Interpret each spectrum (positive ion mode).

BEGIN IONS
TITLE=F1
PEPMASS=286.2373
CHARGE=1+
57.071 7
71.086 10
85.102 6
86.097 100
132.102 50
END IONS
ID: Tentatively 2-(decanoylamino)hexanoic acid, CCCCCCCCCC(=O)NC(CCCC)C(=O)O or a related isomer (C16H31NO3, [M+H]+). Class: Carboxylic acids and derivatives. (p = 0.51). Retention time: 333 s.
Peak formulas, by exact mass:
- m/z 57.071 C4H9+
- m/z 71.086 C5H11+
- m/z 85.102 C6H13+
- m/z 86.097 C5H12N+
- m/z 132.102 C6H14NO2+
Candidates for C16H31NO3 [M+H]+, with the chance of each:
- 0.30 Leu-C10:0, CCCCCCCCCC(=O)NC(CC(C)C)C(=O)O
- 0.04 2-(decanoylamino)hexanoic acid, CCCCCCCCCC(=O)NC(CCCC)C(=O)O
- 0.03 2-(decanoylamino)-3-methylpentanoic acid, CCCCCCCCCC(=O)NC(C(=O)O)C(C)CC (in silico)
- 0.63 something else

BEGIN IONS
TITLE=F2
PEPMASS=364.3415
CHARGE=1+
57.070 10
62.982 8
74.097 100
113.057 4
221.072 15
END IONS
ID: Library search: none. No confident formula. Small ions: 74.097 C4H12N+, 57.070 C4H9+. Retention time: 333 s.

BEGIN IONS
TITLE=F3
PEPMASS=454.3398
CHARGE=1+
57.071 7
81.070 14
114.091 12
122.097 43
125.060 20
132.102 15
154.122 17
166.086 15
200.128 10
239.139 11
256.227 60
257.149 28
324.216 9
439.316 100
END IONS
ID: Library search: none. No confident formula. Small ions: 154.122 C9H16NO+, 132.102 C6H14NO2+, 125.060 C7H9O2+, 122.097 C8H12N+, 114.091 C6H12NO+, 81.070 C6H9+. Retention time: 336 s.

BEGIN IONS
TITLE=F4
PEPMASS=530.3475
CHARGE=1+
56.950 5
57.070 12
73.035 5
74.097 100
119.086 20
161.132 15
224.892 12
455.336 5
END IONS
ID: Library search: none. Tentative formulas, best first: C31H48NO6+ (75% of fragment height). Assuming C31H48NO6+: assigned ions: 161.132 C12H17+, 119.086 C9H11+, 74.097 C4H12N+, 57.070 C4H9+. Retention time: 338 s.

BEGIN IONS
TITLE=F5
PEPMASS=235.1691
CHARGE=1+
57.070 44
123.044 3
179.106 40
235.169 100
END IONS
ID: Likely 3,5-Ditert-butyl-4-hydroxybenzaldehyde, CC(C)(C)c1cc(C=O)cc(C(C)(C)C)c1O (C15H22O2, [M+H]+). (p = 0.88). Retention time: 339 s.
Peak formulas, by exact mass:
- m/z 57.070 C4H9+
- m/z 123.044 C7H7O2+
- m/z 179.106 C11H15O2+
- m/z 235.169 C15H23O2+ precursor
Candidates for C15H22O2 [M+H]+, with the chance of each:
- 0.88 3,5-Ditert-butyl-4-hydroxybenzaldehyde, CC(C)(C)c1cc(C=O)cc(C(C)(C)C)c1O
- 0.06 3,5-Di-tert-butylsalicylaldehyde, CC(C)(C)c1cc(C=O)c(O)c(C(C)(C)C)c1
- 0.06 something else

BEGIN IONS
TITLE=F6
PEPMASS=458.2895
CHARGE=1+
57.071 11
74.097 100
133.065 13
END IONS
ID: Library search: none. Tentative formulas, best first: C27H40NO5+ (76% of fragment height). Assuming C27H40NO5+: fragments: 133.065 C9H9O+, 74.097 C4H12N+, 57.071 C4H9+. Retention time: 339 s.

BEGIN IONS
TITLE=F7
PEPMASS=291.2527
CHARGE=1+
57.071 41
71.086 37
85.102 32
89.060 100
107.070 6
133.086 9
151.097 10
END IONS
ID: Tentatively 2-[2-(2-decoxyethoxy)ethoxy]ethanol, CCCCCCCCCCOCCOCCOCCO or a related isomer (C16H34O4, [M+H]+). (p = 0.54). Retention time: 340 s.
Peak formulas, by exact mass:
- m/z 57.071 C4H9+
- m/z 71.086 C5H11+
- m/z 85.102 C6H13+
- m/z 107.070 C4H11O3+
- m/z 151.097 C6H15O4+
Candidates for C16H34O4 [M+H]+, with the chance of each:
- 0.54 2-[2-(2-decoxyethoxy)ethoxy]ethanol, CCCCCCCCCCOCCOCCOCCO
- 0.04 2-[2-(2-decan-2-yloxyethoxy)ethoxy]ethanol, CCCCCCCCC(C)OCCOCCOCCO
- 0.42 something else

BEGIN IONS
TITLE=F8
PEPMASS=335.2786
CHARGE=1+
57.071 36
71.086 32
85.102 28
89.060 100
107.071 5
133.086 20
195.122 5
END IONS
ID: Tentatively 2-[2-[2-(2-decoxyethoxy)ethoxy]ethoxy]ethanol, CCCCCCCCCCOCCOCCOCCOCCO or a related isomer (C18H38O5, [M+H]+). (p = 0.70). Retention time: 340 s.
Peak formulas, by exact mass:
- m/z 57.071 C4H9+
- m/z 71.086 C5H11+
- m/z 85.102 C6H13+
- m/z 107.071 C4H11O3+
- m/z 195.122 C8H19O5+
Candidates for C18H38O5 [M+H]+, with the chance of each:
- 0.70 2-[2-[2-(2-decoxyethoxy)ethoxy]ethoxy]ethanol, CCCCCCCCCCOCCOCCOCCOCCO
- 0.30 something else

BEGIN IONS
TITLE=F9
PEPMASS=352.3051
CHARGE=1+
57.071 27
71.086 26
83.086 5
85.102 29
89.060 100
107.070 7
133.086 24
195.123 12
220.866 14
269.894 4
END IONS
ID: Tentatively 2-[2-[2-(2-decoxyethoxy)ethoxy]ethoxy]ethanol, CCCCCCCCCCOCCOCCOCCOCCO or a related isomer (C18H38O5, [M+NH4]+). (p = 0.57). Retention time: 340 s.
Peak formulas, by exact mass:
- m/z 57.071 C4H9+
- m/z 71.086 C5H11+
- m/z 83.086 C6H11+
- m/z 85.102 C6H13+
- m/z 107.070 C4H11O3+
- m/z 195.123 C8H19O5+
Candidates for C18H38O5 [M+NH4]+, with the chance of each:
- 0.57 2-[2-[2-(2-decoxyethoxy)ethoxy]ethoxy]ethanol, CCCCCCCCCCOCCOCCOCCOCCO
- 0.08 2-[2-[2-[2-(8-methylnonoxy)ethoxy]ethoxy]ethoxy]ethanol, CC(C)CCCCCCCOCCOCCOCCOCCO
- 0.35 something else

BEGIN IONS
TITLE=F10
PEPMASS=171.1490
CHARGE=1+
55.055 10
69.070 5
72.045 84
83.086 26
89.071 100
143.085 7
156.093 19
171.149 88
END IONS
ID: Likely formula C9H18N2O ([M+H]+, ion C9H19N2O+). (p = 0.89). Retention time: 341 s.
Peak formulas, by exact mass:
- m/z 55.055 C4H7+
- m/z 69.070 C5H9+
- m/z 72.045 C3H6NO+
- m/z 83.086 C6H11+
- m/z 89.071 C3H9N2O+
- m/z 171.149 C9H19N2O+ precursor
Candidates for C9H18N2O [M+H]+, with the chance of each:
- 0.28 3-Cyclohexyl-1,1-dimethylurea, CN(C)C(=O)NC1CCCCC1
- 0.72 something else

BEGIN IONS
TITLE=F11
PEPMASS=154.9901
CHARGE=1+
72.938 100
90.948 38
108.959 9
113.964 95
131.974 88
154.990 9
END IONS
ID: Reads as inorganic or metal-containing ion. (p = 0.80). Retention time: 341 s.

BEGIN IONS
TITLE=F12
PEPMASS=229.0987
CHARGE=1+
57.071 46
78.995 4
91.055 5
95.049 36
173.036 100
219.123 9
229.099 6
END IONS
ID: Likely formula C11H17O3P ([M+H]+, ion C11H18O3P+). (p = 0.84). Retention time: 341 s.
Peak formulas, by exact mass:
- m/z 57.071 C4H9+
- m/z 91.055 C7H7+
- m/z 173.036 C7H10O3P+
- m/z 229.099 C11H18O3P+ precursor
Candidates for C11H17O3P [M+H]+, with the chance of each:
- 0.10 (4-tert-butylphenoxy)-methylphosphinic acid, CC(C)(C)c1ccc(OP(C)(=O)O)cc1
- 0.05 [butoxy(methyl)phosphoryl]oxybenzene, CCCCOP(C)(=O)Oc1ccccc1
- 0.85 something else

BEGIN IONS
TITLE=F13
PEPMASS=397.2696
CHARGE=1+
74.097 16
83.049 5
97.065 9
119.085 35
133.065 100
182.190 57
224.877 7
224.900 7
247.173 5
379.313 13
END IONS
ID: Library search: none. Tentative formulas, best first: C21H37N2O5+ (66% of fragment height). Top candidate: [M+H]+ of C21H36N2O5. Assuming C21H37N2O5+: main product ions: 182.190 C12H24N+, 133.065 C9H9O+, 119.085 C9H11+, 97.065 C6H9O+, 83.049 C5H7O+, 74.097 C4H12N+. Retention time: 341 s.

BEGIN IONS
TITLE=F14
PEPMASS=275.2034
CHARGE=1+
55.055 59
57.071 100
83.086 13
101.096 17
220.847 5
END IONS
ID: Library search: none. No confident formula. Small ions: 101.096 C6H13O+, 83.086 C6H11+. Retention time: 341 s.

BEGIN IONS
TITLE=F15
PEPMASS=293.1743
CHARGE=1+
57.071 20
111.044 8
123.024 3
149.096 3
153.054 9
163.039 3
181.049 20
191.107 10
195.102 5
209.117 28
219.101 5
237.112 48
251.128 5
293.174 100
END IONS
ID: Likely formula C17H24O4 ([M+H]+, ion C17H25O4+). (p = 0.80). Retention time: 345 s.
Peak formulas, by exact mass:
- m/z 57.071 C4H9+
- m/z 111.044 C6H7O2+
- m/z 149.096 C10H13O+
- m/z 153.054 C8H9O3+
- m/z 163.039 C9H7O3+
- m/z 181.049 C9H9O4+
- m/z 191.107 C12H15O2+
- m/z 195.102 C11H15O3+
- m/z 209.117 C12H17O3+
- m/z 219.101 C13H15O3+
- m/z 237.112 C13H17O4+
- m/z 251.128 C14H19O4+
- m/z 293.174 C17H25O4+ precursor

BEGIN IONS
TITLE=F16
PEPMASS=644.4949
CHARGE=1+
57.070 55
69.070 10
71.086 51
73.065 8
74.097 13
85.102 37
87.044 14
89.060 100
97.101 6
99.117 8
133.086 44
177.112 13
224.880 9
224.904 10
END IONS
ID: Tentatively CCCCCCCCCCCCOCCOCCOCCOCCOCCOCCOCCOCCOCCOCCO or a related isomer (C32H66O11, [M+NH4]+). (p = 0.52). Retention time: 346 s.
Peak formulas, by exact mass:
- m/z 57.070 C4H9+
- m/z 69.070 C5H9+
- m/z 71.086 C5H11+
- m/z 73.065 C4H9O+
- m/z 85.102 C6H13+
- m/z 87.044 C4H7O2+
- m/z 89.060 C4H9O2+
- m/z 97.101 C7H13+
- m/z 99.117 C7H15+
- m/z 133.086 C6H13O3+
- m/z 177.112 C8H17O4+
Candidates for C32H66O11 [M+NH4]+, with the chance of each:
- 0.52 CCCCCCCCCCCCOCCOCCOCCOCCOCCOCCOCCOCCOCCOCCO
- 0.48 something else

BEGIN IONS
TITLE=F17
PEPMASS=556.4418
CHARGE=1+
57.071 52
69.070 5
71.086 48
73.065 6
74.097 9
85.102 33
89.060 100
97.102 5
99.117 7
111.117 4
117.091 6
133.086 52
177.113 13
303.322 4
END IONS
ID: Likely Octaethylene glycol monododecyl ether, CCCCCCCCCCCCOCCOCCOCCOCCOCCOCCOCCOCCO or a close isomer (C28H58O9, [M+NH4]+). (p = 0.74). Retention time: 346 s.
Peak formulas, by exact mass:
- m/z 57.071 C4H9+
- m/z 69.070 C5H9+
- m/z 71.086 C5H11+
- m/z 73.065 C4H9O+
- m/z 85.102 C6H13+
- m/z 89.060 C4H9O2+
- m/z 97.102 C7H13+
- m/z 99.117 C7H15+
- m/z 111.117 C8H15+
- m/z 117.091 C6H13O2+
- m/z 133.086 C6H13O3+
- m/z 177.113 C8H17O4+
Candidates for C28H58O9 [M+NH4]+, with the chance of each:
- 0.74 Octaethylene glycol monododecyl ether, CCCCCCCCCCCCOCCOCCOCCOCCOCCOCCOCCOCCO
- 0.26 something else

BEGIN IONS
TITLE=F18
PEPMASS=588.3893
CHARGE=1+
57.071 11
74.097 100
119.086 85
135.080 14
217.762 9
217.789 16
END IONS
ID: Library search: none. Tentative formulas, best first: C34H54NO7+ (63% of fragment height). Assuming C34H54NO7+: fragment formulas: 135.080 C9H11O+, 119.086 C9H11+, 74.097 C4H12N+, 57.071 C4H9+. Retention time: 346 s.

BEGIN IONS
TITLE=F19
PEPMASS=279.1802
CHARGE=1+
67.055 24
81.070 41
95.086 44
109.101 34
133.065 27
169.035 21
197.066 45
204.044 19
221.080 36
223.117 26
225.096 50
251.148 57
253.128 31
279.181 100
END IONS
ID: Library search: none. No confident formula. Neutral losses: C2H4 to 251.148, C4H8 to 223.117. Retention time: 347 s.

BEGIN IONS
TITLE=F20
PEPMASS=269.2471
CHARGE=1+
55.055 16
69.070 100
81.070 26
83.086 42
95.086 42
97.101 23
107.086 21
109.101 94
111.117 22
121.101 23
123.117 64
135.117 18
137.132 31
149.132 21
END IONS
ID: Likely formula C17H32O2 ([M+H]+, ion C17H33O2+). (p = 0.86). Retention time: 347 s.
Peak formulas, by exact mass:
- m/z 55.055 C4H7+
- m/z 69.070 C5H9+
- m/z 81.070 C6H9+
- m/z 83.086 C6H11+
- m/z 95.086 C7H11+
- m/z 97.101 C7H13+
- m/z 107.086 C8H11+
- m/z 109.101 C8H13+
- m/z 111.117 C8H15+
- m/z 121.101 C9H13+
- m/z 123.117 C9H15+
- m/z 135.117 C10H15+
- m/z 137.132 C10H17+
Candidates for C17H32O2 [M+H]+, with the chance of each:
- 0.16 CC(O)CC1C(C)(O)CCC2C(C)(C)CCCC21C
- 0.84 something else

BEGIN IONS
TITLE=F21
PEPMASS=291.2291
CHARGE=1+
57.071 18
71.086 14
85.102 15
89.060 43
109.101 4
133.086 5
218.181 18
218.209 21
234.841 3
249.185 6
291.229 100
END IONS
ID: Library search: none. No confident formula. Small ions: 133.086 C6H13O3+, 109.101 C8H13+, 89.060 C4H9O2+, 85.102 C6H13+. Retention time: 347 s.

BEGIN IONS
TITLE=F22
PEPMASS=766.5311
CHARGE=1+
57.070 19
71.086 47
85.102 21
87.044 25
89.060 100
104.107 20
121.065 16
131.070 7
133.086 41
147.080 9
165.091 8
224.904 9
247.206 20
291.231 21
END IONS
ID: Tentatively CCCCCCCCCc1ccc(OCCOCCOCCOCCOCCOCCOCCOCCOCCOCCOCCOCCO)cc1 or a related isomer (C39H72O13, [M+NH4]+). Class: Phenol ethers. (p = 0.53). Retention time: 348 s.
Peak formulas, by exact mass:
- m/z 57.070 C4H9+
- m/z 71.086 C5H11+
- m/z 85.102 C6H13+
- m/z 87.044 C4H7O2+
- m/z 89.060 C4H9O2+
- m/z 121.065 C8H9O+
- m/z 131.070 C6H11O3+
- m/z 133.086 C6H13O3+
- m/z 147.080 C10H11O+
- m/z 165.091 C10H13O2+
- m/z 247.206 C17H27O+
Candidates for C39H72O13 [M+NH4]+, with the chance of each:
- 0.34 CCCCCCCCCc1ccc(OCCOCCOCCOCCOCCOCCOCCOCCOCCOCCOCCOCCO)cc1
- 0.10 CCCCCCC(C)(C)c1ccc(OCCOCCOCCOCCOCCOCCOCCOCCOCCOCCOCCOCCO)cc1
- 0.06 CCC(C)CCC(CC)c1ccc(OCCOCCOCCOCCOCCOCCOCCOCCOCCOCCOCCOCCO)cc1
- 0.03 CCCCC(CCCC)c1ccc(OCCOCCOCCOCCOCCOCCOCCOCCOCCOCCOCCOCCO)cc1
- 0.47 something else

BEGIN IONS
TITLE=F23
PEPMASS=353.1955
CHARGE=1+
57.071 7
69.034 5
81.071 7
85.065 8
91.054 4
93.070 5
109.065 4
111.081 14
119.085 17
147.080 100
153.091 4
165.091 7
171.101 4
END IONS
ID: Likely formula C19H28O6 ([M+H]+, ion C19H29O6+). (p = 0.87). Retention time: 348 s.
Peak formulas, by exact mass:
- m/z 57.071 C4H9+
- m/z 69.034 C4H5O+
- m/z 81.071 C6H9+
- m/z 85.065 C5H9O+
- m/z 91.054 C7H7+
- m/z 93.070 C7H9+
- m/z 109.065 C7H9O+
- m/z 111.081 C7H11O+
- m/z 119.085 C9H11+
- m/z 147.080 C10H11O+
- m/z 153.091 C9H13O2+
- m/z 165.091 C10H13O2+
- m/z 171.101 C9H15O3+

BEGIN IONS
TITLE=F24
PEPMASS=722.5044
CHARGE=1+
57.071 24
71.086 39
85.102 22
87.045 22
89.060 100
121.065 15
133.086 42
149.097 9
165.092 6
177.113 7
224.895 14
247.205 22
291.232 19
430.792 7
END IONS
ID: Tentatively CCCCCCCCCc1ccc(OCCOCCOCCOCCOCCOCCOCCOCCOCCOCCOCCO)cc1 or a related isomer (C37H68O12, [M+NH4]+). Class: Phenol ethers. (p = 0.52). Retention time: 349 s.
Peak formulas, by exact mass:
- m/z 57.071 C4H9+
- m/z 71.086 C5H11+
- m/z 85.102 C6H13+
- m/z 87.045 C4H7O2+
- m/z 89.060 C4H9O2+
- m/z 121.065 C8H9O+
- m/z 133.086 C6H13O3+
- m/z 149.097 C10H13O+
- m/z 165.092 C10H13O2+
- m/z 177.113 C8H17O4+
- m/z 247.205 C17H27O+
- m/z 291.232 C19H31O2+
Candidates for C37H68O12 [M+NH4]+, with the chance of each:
- 0.37 CCCCCCCCCc1ccc(OCCOCCOCCOCCOCCOCCOCCOCCOCCOCCOCCO)cc1
- 0.11 CCCCCCC(C)(C)c1ccc(OCCOCCOCCOCCOCCOCCOCCOCCOCCOCCOCCO)cc1
- 0.06 CCC(C)CCC(CC)c1ccc(OCCOCCOCCOCCOCCOCCOCCOCCOCCOCCOCCO)cc1
- 0.46 something else

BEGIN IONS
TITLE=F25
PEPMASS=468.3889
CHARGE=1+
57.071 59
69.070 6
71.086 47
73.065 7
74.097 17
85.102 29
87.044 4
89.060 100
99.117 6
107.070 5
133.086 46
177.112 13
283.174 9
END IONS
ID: Tentatively Hexaethylene glycol monododecyl ether, CCCCCCCCCCCCOCCOCCOCCOCCOCCOCCO or a related isomer (C24H50O7, [M+NH4]+). (p = 0.56). Retention time: 349 s.
Peak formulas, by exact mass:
- m/z 57.071 C4H9+
- m/z 69.070 C5H9+
- m/z 71.086 C5H11+
- m/z 73.065 C4H9O+
- m/z 85.102 C6H13+
- m/z 87.044 C4H7O2+
- m/z 99.117 C7H15+
- m/z 107.070 C4H11O3+
Candidates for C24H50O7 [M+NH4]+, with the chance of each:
- 0.56 Hexaethylene glycol monododecyl ether, CCCCCCCCCCCCOCCOCCOCCOCCOCCOCCO
- 0.44 something else

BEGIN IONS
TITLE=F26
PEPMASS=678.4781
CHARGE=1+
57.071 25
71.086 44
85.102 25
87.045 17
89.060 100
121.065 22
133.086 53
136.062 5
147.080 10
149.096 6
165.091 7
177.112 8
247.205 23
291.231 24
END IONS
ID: Tentatively CC(C)CCCCCCc1ccc(OCCOCCOCCOCCOCCOCCOCCOCCOCCOCCO)cc1 or a related isomer (C35H64O11, [M+NH4]+). (p = 0.52). Retention time: 349 s.
Peak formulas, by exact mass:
- m/z 57.071 C4H9+
- m/z 71.086 C5H11+
- m/z 85.102 C6H13+
- m/z 87.045 C4H7O2+
- m/z 89.060 C4H9O2+
- m/z 121.065 C8H9O+
- m/z 133.086 C6H13O3+
- m/z 147.080 C10H11O+
- m/z 149.096 C10H13O+
- m/z 165.091 C10H13O2+
- m/z 177.112 C8H17O4+
- m/z 247.205 C17H27O+
- m/z 291.231 C19H31O2+
Candidates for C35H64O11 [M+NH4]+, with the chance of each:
- 0.29 CCCCCCCCCc1ccc(OCCOCCOCCOCCOCCOCCOCCOCCOCCOCCO)cc1
- 0.14 CCCCCCC(C)(C)c1ccc(OCCOCCOCCOCCOCCOCCOCCOCCOCCOCCO)cc1
- 0.06 CC(C)C(C)CC(C)(C)c1ccc(OCCOCCOCCOCCOCCOCCOCCOCCOCCOCCO)cc1
- 0.03 CC(C)CCCCCCc1ccc(OCCOCCOCCOCCOCCOCCOCCOCCOCCOCCO)cc1
- 0.48 something else

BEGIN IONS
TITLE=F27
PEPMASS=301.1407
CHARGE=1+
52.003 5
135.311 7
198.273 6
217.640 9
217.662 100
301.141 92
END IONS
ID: Best ion formula, uncertain: C16H22NaO4+. This ion alone may not settle the call. Much of the strong signal is not assigned to this ion. Retention time: 350 s.

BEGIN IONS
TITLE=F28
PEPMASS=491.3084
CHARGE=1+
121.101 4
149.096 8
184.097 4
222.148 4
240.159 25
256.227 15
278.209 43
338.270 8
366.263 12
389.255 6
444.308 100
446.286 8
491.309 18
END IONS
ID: Best ion formula, uncertain: C25H44N2NaO6+. Retention time: 350 s.

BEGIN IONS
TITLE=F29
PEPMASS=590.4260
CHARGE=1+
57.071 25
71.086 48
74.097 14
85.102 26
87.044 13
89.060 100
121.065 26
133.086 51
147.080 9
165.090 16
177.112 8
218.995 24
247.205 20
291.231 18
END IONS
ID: Tentatively CCCCCCCCCc1ccc(OCCOCCOCCOCCOCCOCCOCCOCCO)cc1 or a related isomer (C31H56O9, [M+NH4]+). Class: Phenol ethers. (p = 0.53). Retention time: 351 s.
Peak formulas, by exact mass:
- m/z 57.071 C4H9+
- m/z 71.086 C5H11+
- m/z 85.102 C6H13+
- m/z 87.044 C4H7O2+
- m/z 121.065 C8H9O+
- m/z 147.080 C10H11O+
- m/z 247.205 C17H27O+
- m/z 291.231 C19H31O2+
Candidates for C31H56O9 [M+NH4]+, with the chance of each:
- 0.42 CCCCCCCCCc1ccc(OCCOCCOCCOCCOCCOCCOCCOCCO)cc1
- 0.07 CCCCCCC(C)(C)c1ccc(OCCOCCOCCOCCOCCOCCOCCOCCO)cc1
- 0.03 CCC(C)CCC(CC)c1ccc(OCCOCCOCCOCCOCCOCCOCCOCCO)cc1
- 0.48 something else

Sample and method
Source: Bacillus subtilis
Acquired on: Q Exactive HF
Study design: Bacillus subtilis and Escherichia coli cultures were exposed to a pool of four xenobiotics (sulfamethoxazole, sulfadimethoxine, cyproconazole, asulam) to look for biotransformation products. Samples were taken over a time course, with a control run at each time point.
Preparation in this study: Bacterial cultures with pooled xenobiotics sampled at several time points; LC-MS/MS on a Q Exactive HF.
Time: time point 0
Method: Q Exactive HF
Dataset: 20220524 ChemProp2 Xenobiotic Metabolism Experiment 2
